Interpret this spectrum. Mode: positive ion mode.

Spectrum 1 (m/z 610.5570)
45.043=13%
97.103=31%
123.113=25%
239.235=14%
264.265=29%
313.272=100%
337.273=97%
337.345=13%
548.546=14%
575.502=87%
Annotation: No confident formula. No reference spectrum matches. Retention 6.5 min.

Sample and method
Species: Canis lupus familiaris
Run details: method: LC-QTOF CSH column, positive mode, MS/MS; material: colon contents (pooled)
Study: Metabolomics Workbench ST000328 - GNPS - Primary metabolites at different points along dog gastrointestinal tract (CSH chromatography)
